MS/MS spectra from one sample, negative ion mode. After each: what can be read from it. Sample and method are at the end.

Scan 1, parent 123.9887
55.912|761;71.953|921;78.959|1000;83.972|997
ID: Reads as inorganic or metal-containing ion. The spectrum may be mixed. Elutes at 17.0 min. Collision energy 40.

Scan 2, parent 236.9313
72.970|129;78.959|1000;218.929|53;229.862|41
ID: Reads as inorganic or metal-containing ion. The spectrum may be mixed. Elutes at 17.0 min. Collision energy 40.

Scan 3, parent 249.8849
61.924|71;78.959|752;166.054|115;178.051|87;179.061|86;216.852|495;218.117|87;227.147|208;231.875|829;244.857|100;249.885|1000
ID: Reads as inorganic or metal-containing ion. Elutes at 17.0 min. Collision energy 40.

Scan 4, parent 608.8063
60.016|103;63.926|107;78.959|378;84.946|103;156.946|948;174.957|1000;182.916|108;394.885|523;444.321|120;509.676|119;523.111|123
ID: Reads as inorganic or metal-containing ion. Elutes at 17.0 min. Collision energy 40.

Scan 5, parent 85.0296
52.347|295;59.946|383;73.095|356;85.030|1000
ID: The ion is C4H5O2-. May be an in-source fragment. Elutes at 17.0 min. Collision energy 40.

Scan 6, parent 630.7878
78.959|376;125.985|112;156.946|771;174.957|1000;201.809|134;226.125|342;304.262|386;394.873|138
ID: Reads as inorganic or metal-containing ion. Elutes at 17.1 min. Collision energy 40.

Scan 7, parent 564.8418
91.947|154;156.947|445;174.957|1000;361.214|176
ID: Reads as inorganic or metal-containing ion. Elutes at 17.1 min. Collision energy 40.

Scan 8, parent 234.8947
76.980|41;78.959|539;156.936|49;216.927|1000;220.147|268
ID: Reads as inorganic or metal-containing ion. The spectrum may be mixed. Elutes at 17.1 min. Collision energy 40.

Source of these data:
Mass spectrometer: Thermo Q Exactive HF-X Orbitrap
Run type: pooled QC
Method: negative ion data-dependent MS/MS
Run details: material: Blood (serum); chromatography: HILIC; SeQuant ZIC- pHILIC (150 x 2.1mm,5um)
Title: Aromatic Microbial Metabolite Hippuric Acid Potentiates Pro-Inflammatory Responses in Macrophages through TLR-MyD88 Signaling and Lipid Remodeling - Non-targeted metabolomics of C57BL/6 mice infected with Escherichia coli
